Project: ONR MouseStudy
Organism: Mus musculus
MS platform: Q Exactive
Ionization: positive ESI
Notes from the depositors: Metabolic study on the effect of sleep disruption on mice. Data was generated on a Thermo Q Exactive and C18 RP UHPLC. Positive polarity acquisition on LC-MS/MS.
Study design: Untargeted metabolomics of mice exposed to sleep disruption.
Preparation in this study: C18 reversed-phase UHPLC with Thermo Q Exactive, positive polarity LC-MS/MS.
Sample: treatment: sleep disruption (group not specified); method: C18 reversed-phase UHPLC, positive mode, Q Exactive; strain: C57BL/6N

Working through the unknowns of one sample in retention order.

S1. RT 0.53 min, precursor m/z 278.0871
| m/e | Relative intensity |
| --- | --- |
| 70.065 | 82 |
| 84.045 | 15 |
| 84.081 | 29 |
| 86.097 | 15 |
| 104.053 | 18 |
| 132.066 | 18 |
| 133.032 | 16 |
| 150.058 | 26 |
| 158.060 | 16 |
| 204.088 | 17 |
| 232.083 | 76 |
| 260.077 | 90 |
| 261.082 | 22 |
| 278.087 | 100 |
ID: Precursor loses H2O to 260.077, CH2O2 to 232.083, C2H2O3 to 204.088. Ranked ion formulas (unconfirmed): C10H16NO8+ (score 0.76, explains 66%); C11H20NO3S2+ (score 0.17, explains 84%). Top candidate: [M+H]+ of C10H15NO8. Under C10H16NO8+: assigned ions: 260.077 C10H14NO7+, 232.083 C9H14NO6+, 204.088 C8H14NO5+, 132.066 C5H10NO3+, 86.097 C5H12N+, 84.081 C5H10N+, 84.045 C4H6NO+, 70.065 C4H8N+. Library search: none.

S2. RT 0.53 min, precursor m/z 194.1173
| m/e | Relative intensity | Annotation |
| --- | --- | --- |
| 58.066 | 20 | C3H8N+ loss of C8H8O2 |
| 70.065 | 8 | C4H8N+ loss of C7H8O2 |
| 84.081 | 17 | C5H10N+ loss of C6H6O2 |
| 86.097 | 12 | C5H12N+ loss of C6H4O2 |
| 124.076 | 5 | C7H10NO+ loss of C4H6O |
| 135.044 | 54 | C8H7O2+ loss of C3H9N |
| 149.060 | 7 | C9H9O2+ loss of C2H7N |
| 152.057 | 5 |  |
| 153.055 | 6 |  |
| 166.072 | 42 |  |
| 167.056 | 8 |  |
| 170.973 | 5 |  |
| 177.054 | 9 |  |
| 194.117 | 100 | C11H16NO2+ precursor |
ID: Ion C11H16NO2+, likely [M+H]+ of C11H15NO2; structure open. Estimated probability 0.84.

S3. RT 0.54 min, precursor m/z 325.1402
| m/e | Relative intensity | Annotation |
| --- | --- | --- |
| 60.056 | 22 |  |
| 70.065 | 45 | C4H8N+ |
| 72.081 | 25 | C4H10N+ |
| 84.081 | 80 | C5H10N+ |
| 86.097 | 25 | C5H12N+ |
| 110.071 | 26 |  |
| 116.071 | 22 | C5H10NO2+ |
| 129.102 | 14 | C6H13N2O+ loss of C9H8O5 |
| 130.086 | 26 | C6H12NO2+ loss of C9H9NO4 |
| 136.076 | 25 | C8H10NO+ loss of C7H11NO5 |
| 165.054 | 14 | C9H9O3+ loss of C6H12N2O3 |
| 182.081 | 26 | C9H12NO3+ loss of C6H9NO3 |
| 307.129 | 31 | C15H19N2O5+ loss of H2O |
| 325.139 | 100 | C15H21N2O6+ precursor |
ID: Ion C15H21N2O6+, likely [M+H]+ of C15H20N2O6; structure open. A better scan would help confirm this. Estimated probability 0.74.

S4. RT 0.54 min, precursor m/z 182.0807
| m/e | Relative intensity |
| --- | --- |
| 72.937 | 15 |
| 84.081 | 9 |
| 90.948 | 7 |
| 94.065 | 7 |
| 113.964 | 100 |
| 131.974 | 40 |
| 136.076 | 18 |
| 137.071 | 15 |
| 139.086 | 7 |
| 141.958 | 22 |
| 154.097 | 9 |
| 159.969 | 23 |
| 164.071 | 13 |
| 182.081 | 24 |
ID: Tentative composition C9H12NO3+. A better scan would help confirm this. Some main peaks are unassigned, so the spectrum may be mixed.

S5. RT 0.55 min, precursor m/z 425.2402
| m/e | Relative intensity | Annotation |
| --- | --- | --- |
| 70.065 | 5 | C4H8N+ |
| 84.081 | 9 | C5H10N+ |
| 86.097 | 3 | C5H12N+ |
| 120.081 | 10 | C8H10N+ |
| 130.086 | 3 | C6H12NO2+ |
| 166.086 | 9 | C9H12NO2+ |
| 191.118 | 7 | C11H15N2O+ |
| 318.217 | 6 | C18H28N3O2+ loss of C2H5NO4 |
| 320.196 | 4 | C17H26N3O3+ loss of C3H7NO3 |
| 362.207 | 26 | C19H28N3O4+ loss of CH5NO2 |
| 363.210 | 6 |  |
| 380.219 | 7 | C19H30N3O5+ loss of CH3NO |
| 383.228 | 3 | C18H31N4O5+ loss of C2H2O |
| 425.240 | 100 | C20H33N4O6+ precursor |
ID: Tentative composition C20H33N4O6+. A better scan would help confirm this. Estimated probability 0.74.

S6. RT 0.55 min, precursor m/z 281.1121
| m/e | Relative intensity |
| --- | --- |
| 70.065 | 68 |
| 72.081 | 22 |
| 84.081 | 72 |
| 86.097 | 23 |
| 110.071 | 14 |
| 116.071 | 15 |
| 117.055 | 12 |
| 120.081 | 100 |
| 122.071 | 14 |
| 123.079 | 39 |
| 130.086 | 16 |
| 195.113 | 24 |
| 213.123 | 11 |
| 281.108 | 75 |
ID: Precursor loses C3H2O3 to 195.113. By mass alone: 120.081 C8H10N+, 117.055 C5H9O3+, 116.071 C5H10NO2+, 86.097 C5H12N+, 84.081 C5H10N+, 72.081 C4H10N+, 70.065 C4H8N+. Formula: undetermined. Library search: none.

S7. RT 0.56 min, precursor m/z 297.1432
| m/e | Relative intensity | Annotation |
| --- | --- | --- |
| 70.065 | 8 | C4H8N+ |
| 84.081 | 22 | C5H10N+ |
| 86.097 | 6 | C5H12N+ |
| 120.081 | 14 | C8H10N+ loss of C6H11NO5 |
| 126.055 | 8 | C6H8NO2+ loss of C8H13NO3 |
| 130.086 | 6 | C6H12NO2+ loss of C8H9NO3 |
| 132.081 | 6 | C9H10N+ loss of C5H11NO5 |
| 192.102 | 51 | C11H14NO2+ loss of C3H7NO3 |
| 210.112 | 10 | C11H16NO3+ loss of C3H5NO2 |
| 234.112 | 25 | C13H16NO3+ loss of CH5NO2 |
| 255.133 | 11 | C12H19N2O4+ loss of C2H2O |
| 262.107 | 15 | C14H16NO4+ loss of H2O + NH3 |
| 280.117 | 29 | C14H18NO5+ loss of NH3 |
| 297.144 | 100 | C14H21N2O5+ precursor |
ID: Ion C14H21N2O5+, likely [M+H]+ of C14H20N2O5; structure open. A better scan would help confirm this. Estimated probability 0.89.
Chance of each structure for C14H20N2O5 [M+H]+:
- CC(=O)NC(CCCCn1cc(O)c(=O)cc1C)C(=O)O (in silico) (0.06)
- CC(=O)NC(CCCCn1ccc(=O)c(O)c1C)C(=O)O (in silico) (0.04)
- CC(=O)NC(CCCCNCC(=O)c1ccco1)C(=O)O (in silico) (0.03)
- none of these (0.87)

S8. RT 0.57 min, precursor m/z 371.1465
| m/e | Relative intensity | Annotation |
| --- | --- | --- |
| 70.065 | 54 | C4H8N+ |
| 84.045 | 20 | C4H6NO+ |
| 84.081 | 65 | C5H10N+ |
| 86.096 | 20 | C5H12N+ |
| 97.028 | 19 | C5H5O2+ |
| 110.071 | 17 |  |
| 116.071 | 82 | C5H10NO2+ |
| 120.081 | 19 | C8H10N+ |
| 128.071 | 29 | C6H10NO2+ |
| 136.076 | 17 | C8H10NO+ |
| 164.071 | 49 | C9H10NO2+ |
| 182.081 | 24 | C9H12NO3+ loss of C7H11NO5 |
| 192.065 | 49 | C10H10NO3+ loss of C6H13NO5 |
| 227.103 | 100 | C10H15N2O4+ loss of C6H8O4 |
ID: Tentative composition C16H23N2O8+. Estimated probability 0.50.

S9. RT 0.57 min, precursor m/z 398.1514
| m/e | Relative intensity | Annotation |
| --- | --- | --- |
| 70.065 | 100 | C4H8N+ |
| 84.081 | 81 | C5H10N+ |
| 86.097 | 26 | C5H12N+ |
| 110.071 | 26 | C5H8N3+ |
| 116.070 | 56 | C5H10NO2+ |
| 120.081 | 54 | C8H10N+ |
| 126.055 | 27 | C6H8NO2+ |
| 130.086 | 29 | C6H12NO2+ |
| 136.076 | 74 | C8H10NO+ |
| 165.055 | 39 | C9H9O3+ |
| 166.086 | 53 | C9H12NO2+ |
| 182.081 | 63 | C9H12NO3+ |
| 251.139 | 40 | C13H19N2O3+ loss of C2H6NNaO5 |
| 380.135 | 28 |  |
ID: Tentative composition C15H25N3NaO8+. This ion alone may not settle the call. Estimated probability 0.52.

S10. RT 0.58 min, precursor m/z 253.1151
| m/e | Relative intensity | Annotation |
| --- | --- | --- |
| 70.065 | 14 | C4H8N+ loss of C6H10NNaO4 |
| 84.081 | 21 | C5H10N+ loss of C5H8NNaO4 |
| 86.097 | 8 | C5H12N+ loss of C5H6NNaO4 |
| 104.107 | 10 | C5H14NO+ loss of C5H4NNaO3 |
| 120.081 | 10 | C8H10N+ loss of C2H8NNaO4 |
| 137.046 | 7 |  |
| 138.018 | 13 | C6H4NO3+ loss of C4H14NNaO |
| 153.100 | 20 | C6H14N2NaO+ loss of C4H4O3 |
| 165.100 | 25 | C7H14N2NaO+ loss of C3H4O3 |
| 166.084 | 8 | C7H13NNaO2+ loss of C3H5NO2 |
| 174.053 | 11 |  |
| 195.113 | 8 | C10H15N2O2+ loss of H3NaO2 |
| 236.091 | 7 |  |
| 253.116 | 100 | C10H18N2NaO4+ precursor |
ID: [M+Na]+ of C10H18N2O4; best candidate, uncertain: N,N'-Diacetyl-lysine, CC(=O)NCCCCC(NC(C)=O)C(=O)O. Estimated probability 0.61.
Chance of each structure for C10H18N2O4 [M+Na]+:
- N,N'-Diacetyl-lysine, CC(=O)NCCCCC(NC(C)=O)C(=O)O (0.61)
- none of these (0.39)

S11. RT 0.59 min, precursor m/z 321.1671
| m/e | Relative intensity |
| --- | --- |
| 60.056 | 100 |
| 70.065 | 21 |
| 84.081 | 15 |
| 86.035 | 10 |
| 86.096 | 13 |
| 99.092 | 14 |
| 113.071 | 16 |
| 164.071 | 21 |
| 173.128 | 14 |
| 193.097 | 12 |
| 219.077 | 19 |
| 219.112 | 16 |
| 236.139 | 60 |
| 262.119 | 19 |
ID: By mass alone: 113.071 C5H9N2O+, 99.092 C5H11N2+, 86.096 C5H12N+, 84.081 C5H10N+, 70.065 C4H8N+. Ranked ion formulas (unconfirmed): C14H21N6O3+ (score 0.14, explains 96%). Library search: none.

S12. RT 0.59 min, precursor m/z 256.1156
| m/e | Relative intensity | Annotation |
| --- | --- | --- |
| 70.065 | 21 | C4H8N+ loss of C8H10O5 |
| 84.081 | 27 | C5H10N+ loss of C7H8O5 |
| 86.096 | 10 | C5H12N+ loss of C7H6O5 |
| 126.055 | 12 | C6H8NO2+ loss of C6H10O3 |
| 149.071 | 10 |  |
| 192.102 | 17 | C11H14NO2+ loss of CH2O2 + H2O |
| 195.113 | 20 |  |
| 210.112 | 46 | C11H16NO3+ loss of CH2O2 |
| 211.060 | 13 | C10H11O5+ loss of C2H7N |
| 238.120 | 19 |  |
| 239.104 | 15 |  |
| 239.140 | 14 |  |
| 240.050 | 13 |  |
| 256.116 | 100 | C12H18NO5+ precursor |
ID: Tentative composition C12H18NO5+. A better scan would help confirm this. Estimated probability 0.79.

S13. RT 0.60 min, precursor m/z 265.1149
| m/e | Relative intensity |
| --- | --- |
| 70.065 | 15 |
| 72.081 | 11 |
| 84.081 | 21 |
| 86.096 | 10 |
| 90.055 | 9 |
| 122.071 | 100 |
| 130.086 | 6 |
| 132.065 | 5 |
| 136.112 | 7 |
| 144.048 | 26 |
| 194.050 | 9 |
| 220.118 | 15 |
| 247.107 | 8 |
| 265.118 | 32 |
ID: By mass alone: 136.112 C9H14N+, 132.065 C5H10NO3+, 90.055 C3H8NO2+, 86.096 C5H12N+, 84.081 C5H10N+, 72.081 C4H10N+, 70.065 C4H8N+. Ranked ion formulas (unconfirmed): C8H17N4O6+ (score 0.24, explains 69%). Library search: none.

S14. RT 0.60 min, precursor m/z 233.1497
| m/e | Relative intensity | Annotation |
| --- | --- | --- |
| 56.050 | 9 | C3H6N+ loss of C7H15NO4 |
| 58.066 | 4 | C3H8N+ loss of C7H13NO4 |
| 70.065 | 5 | C4H8N+ loss of C6H13NO4 |
| 74.060 | 100 | C3H8NO+ loss of C7H13NO3 |
| 84.081 | 5 | C5H10N+ loss of C5H11NO4 |
| 86.096 | 28 | C5H12N+ loss of C5H9NO4 |
| 101.071 | 5 | C4H9N2O+ loss of C6H12O3 |
| 132.011 | 10 |  |
| 132.102 | 33 | C6H14NO2+ loss of C4H7NO2 |
| 146.027 | 4 |  |
| 187.144 | 24 | C9H19N2O2+ loss of CH2O2 |
| 198.076 | 4 |  |
| 215.139 | 5 | C10H19N2O3+ loss of H2O |
| 233.150 | 13 | C10H21N2O4+ precursor |
ID: Ion C10H21N2O4+, likely [M+H]+ of C10H20N2O4; structure open. Class: Carboxylic acids and derivatives. Estimated probability 0.96.
Chance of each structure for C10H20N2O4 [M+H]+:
- Threonylleucine, CC(C)CC(NC(=O)C(N)C(C)O)C(=O)O (0.30)
- Thr-Ile, CCC(C)C(NC(=O)C(N)C(C)O)C(=O)O (0.10)
- none of these (0.60)

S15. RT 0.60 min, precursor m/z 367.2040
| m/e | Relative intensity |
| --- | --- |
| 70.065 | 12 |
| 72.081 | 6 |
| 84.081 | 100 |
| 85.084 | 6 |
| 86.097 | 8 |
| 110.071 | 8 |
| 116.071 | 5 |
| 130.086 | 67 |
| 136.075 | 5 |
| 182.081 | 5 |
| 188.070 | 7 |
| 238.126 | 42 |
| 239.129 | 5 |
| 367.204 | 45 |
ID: By mass alone: 86.097 C5H12N+, 84.081 C5H10N+, 72.081 C4H10N+, 70.065 C4H8N+. Ranked ion formulas (unconfirmed): C19H31N2O3S+ (score 0.26, explains 82%). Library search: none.
